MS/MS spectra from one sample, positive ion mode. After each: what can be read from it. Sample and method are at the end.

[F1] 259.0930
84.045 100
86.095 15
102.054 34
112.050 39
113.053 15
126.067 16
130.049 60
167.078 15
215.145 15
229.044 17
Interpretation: Tentative composition C10H15N2O6+. Likely class: Carboxylic acids and derivatives. Retention 0.4 min.
Peak assignments: m/z 84.045 C4H6NO+; m/z 102.054 C4H8NO2+; m/z 130.049 C5H8NO3+; m/z 229.044 C8H9N2O6+ (C2H6 lost)

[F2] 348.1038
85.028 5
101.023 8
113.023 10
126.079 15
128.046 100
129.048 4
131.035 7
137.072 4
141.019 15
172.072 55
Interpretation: [M+H]+ of C12H17N3O9; probably Cc1ncc([N+](=O)[O-])n1CCOC1OC(C(=O)O)C(O)C(O)C1O or a near isomer. Likely class: Organooxygen compounds. Retention 0.5 min.
Peak assignments: m/z 85.028 C4H5O2+; m/z 101.023 C4H5O3+; m/z 113.023 C5H5O3+; m/z 128.046 C4H6N3O2+; m/z 131.035 C5H7O4+; m/z 137.072 C7H9N2O+; m/z 141.019 C6H5O4+; m/z 172.072 C6H10N3O3+
Ranked candidates for C12H17N3O9 [M+H]+: 0.77 Cc1ncc([N+](=O)[O-])n1CCOC1OC(C(=O)O)C(O)C(O)C1O; 0.23 not listed

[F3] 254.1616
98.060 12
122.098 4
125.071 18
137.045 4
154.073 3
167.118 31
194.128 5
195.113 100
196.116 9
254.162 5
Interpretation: Tentatively Verpacamide A, NC(N)=NCCCC1NC(=O)C2CCCN2C1=O or a related isomer (C11H19N5O2, [M+H]+). Likely class: Carboxylic acids and derivatives. Retention 0.5 min.
Peak assignments: m/z 98.060 C5H8NO+; m/z 125.071 C6H9N2O+; m/z 167.118 C9H15N2O+ (C2H5N3O lost); m/z 194.128 C10H16N3O+ (CH4N2O lost); m/z 195.113 C10H15N2O2+ (CH5N3 lost); m/z 254.162 precursor
Ranked candidates for C11H19N5O2 [M+H]+: 0.68 Verpacamide A, NC(N)=NCCCC1NC(=O)C2CCCN2C1=O; 0.32 not listed

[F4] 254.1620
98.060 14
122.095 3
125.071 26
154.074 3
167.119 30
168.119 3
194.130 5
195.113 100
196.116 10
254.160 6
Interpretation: Tentatively Verpacamide A, NC(N)=NCCCC1NC(=O)C2CCCN2C1=O or a related isomer (C11H19N5O2, [M+H]+). Likely class: Carboxylic acids and derivatives. Retention 0.5 min.
Peak assignments: m/z 98.060 C5H8NO+; m/z 125.071 C6H9N2O+; m/z 167.119 C9H15N2O+ (C2H5N3O lost); m/z 194.130 C10H16N3O+ (CH4N2O lost); m/z 195.113 C10H15N2O2+ (CH5N3 lost); m/z 254.160 precursor
Ranked candidates for C11H19N5O2 [M+H]+: 0.68 Verpacamide A, NC(N)=NCCCC1NC(=O)C2CCCN2C1=O; 0.32 not listed

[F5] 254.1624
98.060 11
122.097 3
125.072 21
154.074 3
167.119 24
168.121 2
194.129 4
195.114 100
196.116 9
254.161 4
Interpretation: Tentatively Verpacamide A, NC(N)=NCCCC1NC(=O)C2CCCN2C1=O or a related isomer (C11H19N5O2, [M+H]+). Likely class: Carboxylic acids and derivatives. Retention 0.6 min.
Peak assignments: m/z 98.060 C5H8NO+; m/z 125.072 C6H9N2O+; m/z 167.119 C9H15N2O+ (C2H5N3O lost); m/z 195.114 C10H15N2O2+ (CH5N3 lost); m/z 254.161 precursor
Ranked candidates for C11H19N5O2 [M+H]+: 0.68 Verpacamide A, NC(N)=NCCCC1NC(=O)C2CCCN2C1=O; 0.32 not listed

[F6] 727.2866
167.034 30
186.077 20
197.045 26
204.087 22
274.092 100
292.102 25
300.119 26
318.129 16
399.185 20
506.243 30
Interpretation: No annotation. Retention 0.7 min.

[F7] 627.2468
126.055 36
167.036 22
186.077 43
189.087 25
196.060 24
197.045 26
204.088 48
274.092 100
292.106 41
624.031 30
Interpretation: No confident match or formula. Retention 0.7 min.

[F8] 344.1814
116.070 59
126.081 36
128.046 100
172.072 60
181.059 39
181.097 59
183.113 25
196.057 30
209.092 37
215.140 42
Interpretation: Tentative composition C15H26N3O6+. This scan alone may not settle the call. Retention 0.7 min.
Peak assignments: m/z 116.070 C5H10NO2+; m/z 128.046 C4H6N3O2+; m/z 172.072 C6H10N3O3+; m/z 181.059 C8H9N2O3+; m/z 181.097 C9H13N2O2+; m/z 183.113 C9H15N2O2+; m/z 196.057 C4H10N3O6+; m/z 209.092 C10H13N2O3+; m/z 215.140 C10H19N2O3+
Ranked candidates for C15H25N3O6 [M+H]+: 0.11 Glu-Val-Pro, CC(C)C(NC(=O)C(N)CCC(=O)O)C(=O)N1CCCC1C(=O)O; 0.03 Glu-Pro-Val, CC(C)C(NC(=O)C1CCCN1C(=O)C(N)CCC(=O)O)C(=O)O; 0.03 Asp-Ile-Pro, CCC(C)C(NC(=O)C(N)CC(=O)O)C(=O)N1CCCC1C(=O)O; 0.83 not listed

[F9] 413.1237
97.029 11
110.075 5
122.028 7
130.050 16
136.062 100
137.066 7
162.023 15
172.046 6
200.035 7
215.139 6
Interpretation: Ion C15H21N6O6S+, likely [M+H]+ of C15H20N6O6S; structure open. Likely class: 5'-deoxyribonucleosides. This scan alone may not settle the call. Retention 0.7 min.
Peak assignments: m/z 97.029 C5H5O2+; m/z 122.028 C3H8NO2S+; m/z 130.050 C5H8NO3+; m/z 136.062 C5H6N5+
Ranked candidates for C15H20N6O6S [M+H]+: 0.16 CC(=O)NC(CSCC1OC(n2cnc3c(N)ncnc32)C(O)C1O)C(=O)O (in silico); 0.84 not listed

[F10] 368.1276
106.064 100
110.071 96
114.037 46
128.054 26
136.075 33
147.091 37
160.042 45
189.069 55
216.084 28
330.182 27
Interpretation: Ion C16H22N3O5S+, likely [M+H]+ of C16H21N3O5S; structure open. Likely class: Carboxylic acids and derivatives. Retention 0.7 min.
Peak assignments: m/z 106.064 C7H8N+; m/z 110.071 C5H8N3+; m/z 114.037 C5H8NS+; m/z 128.054 C6H10NS+; m/z 136.075 C8H10NO+; m/z 147.091 C9H11N2+; m/z 160.042 C6H10NO2S+; m/z 216.084 C13H14NS+
Ranked candidates for C16H21N3O5S [M+H]+: 0.53 CC1(C)SC(C(NC(=O)C(N)c2ccccc2)C(=O)O)NC1C(=O)O; 0.47 not listed

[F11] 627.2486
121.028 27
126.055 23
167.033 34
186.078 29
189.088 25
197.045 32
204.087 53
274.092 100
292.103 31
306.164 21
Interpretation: Unknown. Retention 0.8 min.

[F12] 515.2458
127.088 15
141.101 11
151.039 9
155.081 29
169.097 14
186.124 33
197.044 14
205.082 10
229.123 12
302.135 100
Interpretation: Ion C21H35N6O9+, likely [M+H]+ of C21H34N6O9; structure open. Likely class: Carboxylic acids and derivatives. This scan alone may not settle the call. Retention 0.9 min.
Peak assignments: m/z 141.101 C7H13N2O+; m/z 151.039 C8H7O3+; m/z 155.081 C7H11N2O2+; m/z 169.097 C8H13N2O2+; m/z 186.124 C8H16N3O2+; m/z 229.123 C15H17O2+; m/z 302.135 C12H20N3O6+
Ranked candidates for C21H34N6O9 [M+H]+: 0.19 CC(C)C(NC(=O)C(N)CC(N)=O)C(=O)N1CCCC1C(=O)NCC(=O)NC(CCC(=O)O)C(=O)O (in silico); 0.81 not listed

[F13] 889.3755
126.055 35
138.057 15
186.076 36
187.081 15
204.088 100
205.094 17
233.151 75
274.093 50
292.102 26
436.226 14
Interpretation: Tentative composition C35H61N4O22+. Retention 1.1 min.
Peak assignments: m/z 126.055 C6H8NO2+; m/z 186.076 C8H12NO4+; m/z 204.088 C8H14NO5+; m/z 233.151 C10H21N2O4+; m/z 274.093 C11H16NO7+; m/z 292.102 C11H18NO8+

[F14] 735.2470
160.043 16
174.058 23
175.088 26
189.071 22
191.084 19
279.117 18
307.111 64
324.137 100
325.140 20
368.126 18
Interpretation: Tentative composition C32H43N6O10S2+. Likely class: Carboxylic acids and derivatives. Retention 1.3 min.
Peak assignments: m/z 160.043 C6H10NO2S+; m/z 174.058 C7H12NO2S+; m/z 175.088 C10H11N2O+
Ranked candidates for C16H21N3O5S [2M+H]+: 0.30 CC1(C)SC(C(NC(=O)C(N)c2ccccc2)C(=O)O)NC1C(=O)O; 0.70 not listed

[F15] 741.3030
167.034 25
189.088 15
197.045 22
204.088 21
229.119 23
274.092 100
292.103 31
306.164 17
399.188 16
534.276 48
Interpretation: No annotation. Retention 1.6 min.

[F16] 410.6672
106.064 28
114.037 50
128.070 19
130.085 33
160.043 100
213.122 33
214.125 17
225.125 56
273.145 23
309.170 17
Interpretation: Not annotated. Retention 1.6 min.

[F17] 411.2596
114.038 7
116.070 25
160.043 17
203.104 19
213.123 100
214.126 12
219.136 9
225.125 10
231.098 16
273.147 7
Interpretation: Tentatively CC(C)C(N)C(=O)NC(C(=O)N1CCCC1C(=O)N1CCCC1C(=O)O)C(C)C or a related isomer (C20H34N4O5, [M+H]+). Likely class: Polypeptides. Retention 1.7 min.
Peak assignments: m/z 116.070 C5H10NO2+; m/z 203.104 C8H15N2O4+; m/z 213.123 C10H17N2O3+; m/z 231.098 C9H15N2O5+; m/z 273.147 C17H21O3+
Ranked candidates for C20H34N4O5 [M+H]+: 0.68 CC(C)C(N)C(=O)NC(C(=O)N1CCCC1C(=O)N1CCCC1C(=O)O)C(C)C; 0.32 not listed

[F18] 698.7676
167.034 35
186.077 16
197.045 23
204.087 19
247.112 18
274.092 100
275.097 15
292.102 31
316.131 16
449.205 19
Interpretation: No confident match or formula. Retention 1.7 min.

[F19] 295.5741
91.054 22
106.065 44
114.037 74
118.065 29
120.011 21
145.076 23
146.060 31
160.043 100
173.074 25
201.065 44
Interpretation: By mass alone: 91.054 C7H7+. Retention 1.7 min.

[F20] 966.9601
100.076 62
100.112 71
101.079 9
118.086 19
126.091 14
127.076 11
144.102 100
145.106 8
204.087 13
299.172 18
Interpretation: By mass alone: 127.076 C7H11O2+, 118.086 C5H12NO2+, 100.112 C6H14N+. Retention 1.7 min.

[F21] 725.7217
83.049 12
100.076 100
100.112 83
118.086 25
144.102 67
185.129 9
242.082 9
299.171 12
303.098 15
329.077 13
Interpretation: By mass alone: 118.086 C5H12NO2+, 100.112 C6H14N+. Retention 1.7 min.

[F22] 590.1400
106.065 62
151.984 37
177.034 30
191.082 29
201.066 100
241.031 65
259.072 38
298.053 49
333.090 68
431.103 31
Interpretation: Ion C22H32N5O8S3+, likely [M+H]+ of C22H31N5O8S3; structure open. Retention 1.8 min.
Peak assignments: m/z 106.065 C7H8N+; m/z 191.082 C10H11N2O2+
Ranked candidates for C22H31N5O8S3 [M+H]+: 0.21 CC1(C)SC(C(NC(=O)C(N)c2ccccc2)C(=O)NC(CSSCC(N)C(=O)O)C(=O)O)NC1C(=O)O (in silico); 0.79 not listed

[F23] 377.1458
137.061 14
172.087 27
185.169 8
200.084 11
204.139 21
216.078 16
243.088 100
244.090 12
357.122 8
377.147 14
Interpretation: [M+H]+ of C17H20N4O6; best candidate, uncertain: Riboflavin, Cc1cc2nc3c(=O)[nH]c(=O)nc-3n(CC(O)C(O)C(O)CO)c2cc1C. Likely class: Pteridines and derivatives. Retention 1.9 min.
Peak assignments: m/z 137.061 C8H9O2+; m/z 172.087 C10H10N3+; m/z 204.139 C13H18NO+; m/z 377.147 precursor
Ranked candidates for C17H20N4O6 [M+H]+: 0.69 Riboflavin, Cc1cc2nc3c(=O)[nH]c(=O)nc-3n(CC(O)C(O)C(O)CO)c2cc1C; 0.07 Cc1cc2nc(-c3nnco3)c(=O)n(CC(O)C(O)C(O)CO)c2cc1C; 0.04 Cc1cc2nc3[nH]c(=O)n(CC(O)C(O)C(O)CO)c(=O)c3nc2cc1C; 0.04 Cc1cccc2c1nc1c(=O)n(C)c(=O)nc-1n2CC(O)C(O)C(O)CO; 0.16 not listed

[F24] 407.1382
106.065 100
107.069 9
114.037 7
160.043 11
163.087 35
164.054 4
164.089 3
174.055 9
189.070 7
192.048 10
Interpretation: Tentatively CNC(=O)NC(C(=O)NC1C(=O)N2C1SC(C)(C)C2C(=O)O)c1ccccc1 or a related isomer (C18H22N4O5S, [M+H]+). Likely class: Peptidomimetics. Retention 1.9 min.
Peak assignments: m/z 106.065 C7H8N+; m/z 114.037 C5H8NS+; m/z 160.043 C6H10NO2S+; m/z 163.087 C9H11N2O+; m/z 174.055 C10H8NO2+; m/z 192.048 C10H10NOS+
Ranked candidates for C18H22N4O5S [M+H]+: 0.30 CC1(C)SC2C(NC(=O)C(NC(=O)CN)c3ccccc3)C(=O)N2C1C(=O)O; 0.11 CNC(=O)NC(C(=O)NC1C(=O)N2C1SC(C)(C)C2C(=O)O)c1ccccc1; 0.59 not listed

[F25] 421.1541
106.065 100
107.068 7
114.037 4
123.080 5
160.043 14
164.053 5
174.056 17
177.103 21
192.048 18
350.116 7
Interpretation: Tentatively CC(N)C(=O)NC(C(=O)NC1C(=O)N2C1SC(C)(C)C2C(=O)O)c1ccccc1 or a related isomer (C19H24N4O5S, [M+H]+). Likely class: Peptidomimetics. Retention 2.0 min.
Peak assignments: m/z 106.065 C7H8N+; m/z 123.080 C8H11O+; m/z 160.043 C6H10NO2S+; m/z 164.053 C9H10NS+; m/z 174.056 C10H8NO2+; m/z 177.103 C10H13N2O+; m/z 192.048 C10H10NOS+; m/z 350.116 C16H20N3O4S+ (C3H5NO lost)
Ranked candidates for C19H24N4O5S [M+H]+: 0.63 CC(N)C(=O)NC(C(=O)NC1C(=O)N2C1SC(C)(C)C2C(=O)O)c1ccccc1; 0.37 not listed

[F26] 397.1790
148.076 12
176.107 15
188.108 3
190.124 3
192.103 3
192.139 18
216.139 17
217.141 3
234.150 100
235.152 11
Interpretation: Tentative composition C19H29N2O5S+. Retention 2.0 min.
Peak assignments: m/z 148.076 C9H10NO+; m/z 176.107 C11H14NO+; m/z 192.139 C12H18NO+; m/z 216.139 C14H18NO+; m/z 234.150 C14H20NO2+

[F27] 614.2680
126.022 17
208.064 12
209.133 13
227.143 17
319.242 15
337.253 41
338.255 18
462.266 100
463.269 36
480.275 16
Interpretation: Tentative composition C26H48NO11S2+. Another ion of the same compound would help confirm this. Retention 2.1 min.
Peak assignments: m/z 126.022 C2H8NO3S+; m/z 208.064 C7H14NO4S+; m/z 209.133 C16H17+; m/z 227.143 C16H19O+; m/z 319.242 C24H31+; m/z 337.253 C24H33O+; m/z 462.266 C22H40NO9+

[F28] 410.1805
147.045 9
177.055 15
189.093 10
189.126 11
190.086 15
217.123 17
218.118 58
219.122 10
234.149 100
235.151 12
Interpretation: Tentative composition C20H28NO8+. This scan alone may not settle the call. Retention 2.2 min.
Peak assignments: m/z 147.045 C9H7O2+; m/z 177.055 C10H9O3+; m/z 189.093 C12H13O2+; m/z 189.126 C13H17O+; m/z 190.086 C11H12NO2+; m/z 217.123 C14H17O2+; m/z 218.118 C13H16NO2+; m/z 234.149 C14H20NO2+

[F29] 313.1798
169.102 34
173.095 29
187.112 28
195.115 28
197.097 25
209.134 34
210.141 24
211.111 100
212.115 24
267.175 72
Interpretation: Ion C20H25O3+, likely [M+H]+ of C20H24O3; structure open. Retention 2.3 min.
Peak assignments: m/z 169.102 C13H13+; m/z 173.095 C12H13O+; m/z 187.112 C13H15O+; m/z 195.115 C15H15+; m/z 197.097 C14H13O+; m/z 211.111 C15H15O+; m/z 267.175 C19H23O+ (CH2O2 lost)
Ranked candidates for C20H24O3 [M+H]+: 0.26 CCc1c(C)ccc2c1C(=O)CC1C3(C)CCCC21COC3=O; 0.08 C=C(C)c1ccc2c(c1)C(=O)CC1C(C)(C(=O)O)CCCC21C (in silico); 0.04 CCc1c(C)ccc2c1C(=O)CC1C3(C)CCCC21OCC3=O; 0.62 not listed

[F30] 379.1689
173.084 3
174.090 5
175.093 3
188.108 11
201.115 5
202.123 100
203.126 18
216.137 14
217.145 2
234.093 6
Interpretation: Ion C19H27N2O4S+, likely [M+H]+ of C19H26N2O4S; structure open. This scan alone may not settle the call. Retention 2.3 min.
Peak assignments: m/z 174.090 C11H12NO+; m/z 188.108 C12H14NO+; m/z 202.123 C13H16NO+; m/z 216.137 C14H18NO+

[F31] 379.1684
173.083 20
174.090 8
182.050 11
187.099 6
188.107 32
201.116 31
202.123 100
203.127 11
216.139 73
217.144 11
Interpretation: Ion C19H27N2O4S+, likely [M+H]+ of C19H26N2O4S; structure open. This scan alone may not settle the call. Retention 2.4 min.
Peak assignments: m/z 174.090 C11H12NO+; m/z 188.107 C12H14NO+; m/z 202.123 C13H16NO+; m/z 216.139 C14H18NO+

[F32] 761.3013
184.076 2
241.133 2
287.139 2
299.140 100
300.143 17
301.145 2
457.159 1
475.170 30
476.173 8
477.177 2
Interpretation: Tentatively Bilirubin glucuronide, C=CC1=C(C)C(=Cc2[nH]c(Cc3[nH]c(C=C4NC(=O)C(C)=C4C=C)c(C)c3CCC(=O)O)c(CCC(=O)OC3OC(C(=O)O)C(O)C(O)C3O)c2C)NC1=O or a related isomer (C39H44N4O12, [M+H]+). Likely class: Tetrapyrroles and derivatives. Retention 2.8 min.
Peak assignments: m/z 299.140 C17H19N2O3+
Ranked candidates for C39H44N4O12 [M+H]+: 0.23 Bilirubin glucuronide, C=CC1=C(C)C(=Cc2[nH]c(Cc3[nH]c(C=C4NC(=O)C(C)=C4C=C)c(C)c3CCC(=O)O)c(CCC(=O)OC3OC(C(=O)O)C(O)C(O)C3O)c2C)NC1=O; 0.21 mono(glucosyluronic acid)bilirubin, C=CC1=C(C)C(=Cc2[nH]c(Cc3[nH]c(C=C4NC(=O)C(C)=C4C=C)c(C)c3CCC(=O)OC3OC(C(=O)O)C(O)C(O)C3O)c(CCC(=O)O)c2C)NC1=O; 0.03 C=CC1=C(C)C(=Cc2[nH]c(Cc3[nH]c(C=C4NC(=O)C(C)=C4C=C)c(C)c3CCC(=O)O)c(CCC(=O)OC3C(O)C(O)OC(C(=O)O)C3O)c2C)NC1=O; 0.03 C=CC1=C(C)C(=Cc2[nH]c(Cc3[nH]c(C=C4NC(=O)C(C)=C4C=C)c(C)c3CCC(=O)O)c(CCC(=O)OC3C(O)OC(C(=O)O)C(O)C3O)c2C)NC1=O; 0.50 not listed

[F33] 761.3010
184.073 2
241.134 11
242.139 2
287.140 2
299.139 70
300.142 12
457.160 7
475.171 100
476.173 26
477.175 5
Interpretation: Tentatively C=CC1=C(C)C(=Cc2[nH]c(Cc3[nH]c(C=C4NC(=O)C(C)=C4C=C)c(C)c3CCC(=O)O)c(CCC(=O)OC3C(O)OC(C(=O)O)C(O)C3O)c2C)NC1=O or a related isomer (C39H44N4O12, [M+H]+). Likely class: Tetrapyrroles and derivatives. Retention 2.8 min.
Peak assignments: m/z 241.134 C15H17N2O+; m/z 299.139 C17H19N2O3+
Ranked candidates for C39H44N4O12 [M+H]+: 0.22 Bilirubin glucuronide, C=CC1=C(C)C(=Cc2[nH]c(Cc3[nH]c(C=C4NC(=O)C(C)=C4C=C)c(C)c3CCC(=O)O)c(CCC(=O)OC3OC(C(=O)O)C(O)C(O)C3O)c2C)NC1=O; 0.13 mono(glucosyluronic acid)bilirubin, C=CC1=C(C)C(=Cc2[nH]c(Cc3[nH]c(C=C4NC(=O)C(C)=C4C=C)c(C)c3CCC(=O)OC3OC(C(=O)O)C(O)C(O)C3O)c(CCC(=O)O)c2C)NC1=O; 0.12 C=CC1=C(C)C(=Cc2[nH]c(Cc3[nH]c(C=C4NC(=O)C(C)=C4C=C)c(C)c3CCC(=O)O)c(CCC(=O)OC3C(O)OC(C(=O)O)C(O)C3O)c2C)NC1=O; 0.04 C=CC1=C(C)C(=Cc2[nH]c(Cc3[nH]c(C=C4NC(=O)C(C)=C4C=C)c(C)c3CCC(=O)OC3C(O)C(O)OC(C(=O)O)C3O)c(CCC(=O)O)c2C)NC1=O; 0.03 C=CC1=C(C)C(=Cc2[nH]c(Cc3[nH]c(C=C4NC(=O)C(C)=C4C=C)c(C)c3CCC(=O)O)c(CCC(=O)OC3C(O)C(O)OC(C(=O)O)C3O)c2C)NC1=O; 0.46 not listed

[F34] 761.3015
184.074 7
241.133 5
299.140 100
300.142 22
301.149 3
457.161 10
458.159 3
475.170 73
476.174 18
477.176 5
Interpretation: Tentatively Bilirubin glucuronide, C=CC1=C(C)C(=Cc2[nH]c(Cc3[nH]c(C=C4NC(=O)C(C)=C4C=C)c(C)c3CCC(=O)O)c(CCC(=O)OC3OC(C(=O)O)C(O)C(O)C3O)c2C)NC1=O or a related isomer (C39H44N4O12, [M+H]+). Likely class: Tetrapyrroles and derivatives. Retention 2.9 min.
Peak assignments: m/z 241.133 C15H17N2O+; m/z 299.140 C17H19N2O3+
Ranked candidates for C39H44N4O12 [M+H]+: 0.23 Bilirubin glucuronide, C=CC1=C(C)C(=Cc2[nH]c(Cc3[nH]c(C=C4NC(=O)C(C)=C4C=C)c(C)c3CCC(=O)O)c(CCC(=O)OC3OC(C(=O)O)C(O)C(O)C3O)c2C)NC1=O; 0.21 mono(glucosyluronic acid)bilirubin, C=CC1=C(C)C(=Cc2[nH]c(Cc3[nH]c(C=C4NC(=O)C(C)=C4C=C)c(C)c3CCC(=O)OC3OC(C(=O)O)C(O)C(O)C3O)c(CCC(=O)O)c2C)NC1=O; 0.03 C=CC1=C(C)C(=Cc2[nH]c(Cc3[nH]c(C=C4NC(=O)C(C)=C4C=C)c(C)c3CCC(=O)O)c(CCC(=O)OC3C(O)C(O)OC(C(=O)O)C3O)c2C)NC1=O; 0.03 C=CC1=C(C)C(=Cc2[nH]c(Cc3[nH]c(C=C4NC(=O)C(C)=C4C=C)c(C)c3CCC(=O)O)c(CCC(=O)OC3C(O)OC(C(=O)O)C(O)C3O)c2C)NC1=O; 0.50 not listed

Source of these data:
Source: Mus musculus
MS platform: impact
Sample: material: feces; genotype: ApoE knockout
Data set: ApoE-Knockout Mice Hypoxia Antibiotics
Keywords: Fecal, Mouse, Hypoxia
